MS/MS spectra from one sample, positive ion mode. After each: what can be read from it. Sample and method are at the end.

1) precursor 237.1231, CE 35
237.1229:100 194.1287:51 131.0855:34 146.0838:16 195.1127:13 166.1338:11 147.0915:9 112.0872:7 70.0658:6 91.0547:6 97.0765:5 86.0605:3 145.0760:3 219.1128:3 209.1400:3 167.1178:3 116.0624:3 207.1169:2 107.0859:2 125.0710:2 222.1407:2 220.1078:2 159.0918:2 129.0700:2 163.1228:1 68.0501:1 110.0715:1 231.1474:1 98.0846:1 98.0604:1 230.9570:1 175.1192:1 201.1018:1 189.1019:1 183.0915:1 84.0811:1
Tentative composition C12H17N2O3+.
Ranked candidates for C12H16N2O3 [M+H]+: Cyclobarbital, CCC1(C2=CCCCC2)C(=O)NC(=O)NC1=O 0.26; not listed 0.74
Assigned peaks: 70.0658 C4H8N+; 86.0605 C4H8NO+; 91.0547 C7H7+; 97.0765 C5H9N2+; 107.0859 C8H11+; 125.0710 C6H9N2O+; 131.0855 C10H11+; 145.0760 C9H9N2+; 146.0838 C9H10N2+•; 147.0915 C9H11N2+; 167.1178 C9H15N2O+; 195.1127 C10H15N2O2+; 219.1128 C12H15N2O2+; 237.1229 C12H17N2O3+ (precursor)

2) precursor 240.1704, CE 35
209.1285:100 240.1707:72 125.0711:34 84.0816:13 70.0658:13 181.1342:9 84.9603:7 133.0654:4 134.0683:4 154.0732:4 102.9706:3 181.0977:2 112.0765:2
Likely formula C12H21N3O2 ([M+H]+, ion C12H22N3O2+). Class: Carboxylic acids and derivatives.
Assigned peaks: 70.0658 C4H8N+; 84.0816 C5H10N+; 125.0711 C6H9N2O+; 133.0654 C9H9O+; 181.1342 C10H17N2O+; 209.1285 C11H17N2O2+; 240.1707 C12H22N3O2+ (precursor)

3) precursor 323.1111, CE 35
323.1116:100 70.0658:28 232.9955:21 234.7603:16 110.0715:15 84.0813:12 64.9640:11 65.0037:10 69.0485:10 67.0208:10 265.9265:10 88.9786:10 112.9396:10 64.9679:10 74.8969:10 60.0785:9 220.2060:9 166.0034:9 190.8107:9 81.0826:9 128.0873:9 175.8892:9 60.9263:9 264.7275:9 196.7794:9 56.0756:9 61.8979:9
Composition C15H16N4NaO3+; not identified further. Another ion of the same compound would help confirm this.

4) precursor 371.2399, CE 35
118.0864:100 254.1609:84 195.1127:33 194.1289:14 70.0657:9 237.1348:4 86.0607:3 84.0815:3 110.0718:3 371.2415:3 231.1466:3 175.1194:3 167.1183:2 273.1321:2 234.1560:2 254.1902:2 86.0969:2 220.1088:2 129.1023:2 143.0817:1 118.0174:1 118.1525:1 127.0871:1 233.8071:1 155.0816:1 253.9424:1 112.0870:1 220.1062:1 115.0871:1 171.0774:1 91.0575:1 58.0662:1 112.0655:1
Fragments with one fitting formula: 118.0864 C5H12NO2+.

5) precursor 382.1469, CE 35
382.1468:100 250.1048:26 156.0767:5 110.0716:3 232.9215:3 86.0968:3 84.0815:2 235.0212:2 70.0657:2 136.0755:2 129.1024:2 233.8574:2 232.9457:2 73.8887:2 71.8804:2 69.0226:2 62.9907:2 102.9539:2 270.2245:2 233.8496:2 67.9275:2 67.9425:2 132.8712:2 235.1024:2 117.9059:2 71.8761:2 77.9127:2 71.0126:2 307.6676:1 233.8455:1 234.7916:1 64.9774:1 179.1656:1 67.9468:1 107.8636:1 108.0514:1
Neutral losses: C5H8O4 to 250.1048. Fragments with one fitting formula: 156.0767 C6H10N3O2+, 136.0755 C8H10NO+, 129.1024 C6H13N2O+, 110.0716 C5H8N3+, 86.0968 C5H12N+, 71.0126 C3H3O2+.

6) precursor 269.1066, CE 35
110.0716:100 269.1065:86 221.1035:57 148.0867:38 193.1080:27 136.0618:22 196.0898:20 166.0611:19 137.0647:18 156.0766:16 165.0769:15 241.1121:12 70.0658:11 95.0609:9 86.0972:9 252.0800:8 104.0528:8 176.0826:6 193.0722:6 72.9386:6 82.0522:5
Likely formula C11H16N4O2S ([M+H]+, ion C11H17N4O2S+).
Assigned peaks: 70.0658 C4H8N+; 86.0972 C5H12N+; 95.0609 C5H7N2+; 104.0528 C4H10NS+; 110.0716 C5H8N3+; 148.0867 C8H10N3+; 156.0766 C6H10N3O2+; 165.0769 C7H9N4O+; 166.0611 C7H8N3O2+; 176.0826 C9H10N3O+; 193.0722 C8H9N4O2+; 193.1080 C9H13N4O+; 196.0898 C9H14N3S+; 221.1035 C10H13N4O2+; 241.1121 C10H17N4OS+; 252.0800 C11H14N3O2S+; 269.1065 C11H17N4O2S+ (precursor)

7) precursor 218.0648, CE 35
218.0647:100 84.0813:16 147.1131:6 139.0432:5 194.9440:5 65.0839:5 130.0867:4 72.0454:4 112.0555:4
Composition C7H9N5NaO2+; not identified further. Another ion of the same compound would help confirm this.

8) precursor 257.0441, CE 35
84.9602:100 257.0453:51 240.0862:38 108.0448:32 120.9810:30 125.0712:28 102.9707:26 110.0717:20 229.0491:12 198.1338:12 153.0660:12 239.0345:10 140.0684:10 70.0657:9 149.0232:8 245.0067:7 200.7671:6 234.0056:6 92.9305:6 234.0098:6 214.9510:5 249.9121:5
Neutral losses: CO to 229.0491. Fragments with one fitting formula: 153.0660 C7H9N2O2+, 149.0232 C8H5O3+, 125.0712 C6H9N2O+, 110.0717 C5H8N3+, 108.0448 C6H6NO+. Commonly read as 110.0717 (histidine immonium), though other structures fit.
